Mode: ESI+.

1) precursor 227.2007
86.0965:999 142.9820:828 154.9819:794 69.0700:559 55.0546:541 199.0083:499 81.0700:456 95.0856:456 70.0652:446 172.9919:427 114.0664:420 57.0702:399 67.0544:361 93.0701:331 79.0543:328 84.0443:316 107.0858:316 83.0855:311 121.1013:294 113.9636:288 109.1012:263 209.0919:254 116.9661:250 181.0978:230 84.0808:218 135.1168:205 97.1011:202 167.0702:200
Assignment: By mass alone: 109.1012 C8H13+, 97.1011 C7H13+, 95.0856 C7H11+, 83.0855 C6H11+, 81.0700 C6H9+, 69.0700 C5H9+, 67.0544 C5H7+, 57.0702 C4H9+, 55.0546 C4H7+. No formula scored well. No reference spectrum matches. Observed at 0.9 min.

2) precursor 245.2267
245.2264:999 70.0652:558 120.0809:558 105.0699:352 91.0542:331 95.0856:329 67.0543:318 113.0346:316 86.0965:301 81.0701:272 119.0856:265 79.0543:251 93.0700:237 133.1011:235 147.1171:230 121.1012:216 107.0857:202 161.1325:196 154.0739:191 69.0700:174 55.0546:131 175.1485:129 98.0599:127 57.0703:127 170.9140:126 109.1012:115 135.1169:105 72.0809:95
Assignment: By mass alone: 161.1325 C12H17+, 147.1171 C11H15+, 135.1169 C10H15+, 133.1011 C10H13+, 121.1012 C9H13+, 119.0856 C9H11+, 109.1012 C8H13+, 107.0857 C8H11+, 105.0699 C8H9+, 95.0856 C7H11+, 93.0700 C7H9+, 91.0542 C7H7+, 81.0701 C6H9+, 79.0543 C6H7+, 69.0700 C5H9+, 67.0543 C5H7+, 57.0703 C4H9+, 55.0546 C4H7+. Commonly read as 91.0542 (benzyl or tropylium), though other structures fit. No formula scored well. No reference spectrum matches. Observed at 1.0 min.

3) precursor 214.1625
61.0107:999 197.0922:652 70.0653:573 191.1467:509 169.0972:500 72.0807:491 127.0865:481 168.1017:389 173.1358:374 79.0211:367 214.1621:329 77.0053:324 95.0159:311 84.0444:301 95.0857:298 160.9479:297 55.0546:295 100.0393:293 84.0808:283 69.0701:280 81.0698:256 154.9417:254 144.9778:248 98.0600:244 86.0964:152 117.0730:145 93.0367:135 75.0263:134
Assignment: Ion formula probably C12H24NS+. The call may need more than this one scan. Observed at 1.1 min.

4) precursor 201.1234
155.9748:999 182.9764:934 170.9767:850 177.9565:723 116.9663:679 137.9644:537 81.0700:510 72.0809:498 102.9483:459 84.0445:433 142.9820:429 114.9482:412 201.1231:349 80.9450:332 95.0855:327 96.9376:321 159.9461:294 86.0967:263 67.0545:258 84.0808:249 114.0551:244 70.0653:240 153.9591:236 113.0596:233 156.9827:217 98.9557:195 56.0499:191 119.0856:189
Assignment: Composition C9H17N2O3+; not identified further. This scan alone may not settle the call. Much of the strong signal is not assigned to this ion. Observed at 1.2 min.

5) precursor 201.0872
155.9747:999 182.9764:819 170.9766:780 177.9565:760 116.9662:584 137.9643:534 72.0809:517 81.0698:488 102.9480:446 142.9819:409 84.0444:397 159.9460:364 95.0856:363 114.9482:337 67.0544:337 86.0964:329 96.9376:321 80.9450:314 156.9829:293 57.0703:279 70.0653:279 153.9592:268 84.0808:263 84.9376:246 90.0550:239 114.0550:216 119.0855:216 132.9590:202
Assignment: Ion formula probably C8H13N2O4+. The call may need more than this one scan. Much of the strong signal is not assigned to this ion. Observed at 1.1 min.

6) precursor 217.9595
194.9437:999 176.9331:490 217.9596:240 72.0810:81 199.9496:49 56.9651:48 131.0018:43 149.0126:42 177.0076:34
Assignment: Reads as salt cluster ion (C4H7NO3NaK2+). Confidence 0.97. Observed at 1.1 min.

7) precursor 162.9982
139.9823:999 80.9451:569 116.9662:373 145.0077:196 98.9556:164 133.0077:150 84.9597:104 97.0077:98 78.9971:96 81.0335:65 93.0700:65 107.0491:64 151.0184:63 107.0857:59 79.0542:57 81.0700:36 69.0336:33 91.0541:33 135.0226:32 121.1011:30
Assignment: Likely inorganic or metal-containing ion. This scan alone may not settle the call. Confidence 0.78. Observed at 1.2 min.

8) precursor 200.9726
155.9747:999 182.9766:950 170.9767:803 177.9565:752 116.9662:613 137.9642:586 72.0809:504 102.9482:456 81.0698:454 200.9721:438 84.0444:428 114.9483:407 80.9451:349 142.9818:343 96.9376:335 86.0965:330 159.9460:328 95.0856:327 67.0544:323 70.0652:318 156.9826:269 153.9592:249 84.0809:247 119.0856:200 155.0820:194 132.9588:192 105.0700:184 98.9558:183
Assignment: Likely inorganic or metal-containing ion. Confidence 0.80. Observed at 1.0 min.

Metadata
Acquired on: Q Exactive
Study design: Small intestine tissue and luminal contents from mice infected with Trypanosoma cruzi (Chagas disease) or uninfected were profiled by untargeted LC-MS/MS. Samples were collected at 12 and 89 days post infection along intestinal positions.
Run type: blank
Method: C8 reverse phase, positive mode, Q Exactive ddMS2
Study: Mice GIMap Small-Intestine Positive
Accession: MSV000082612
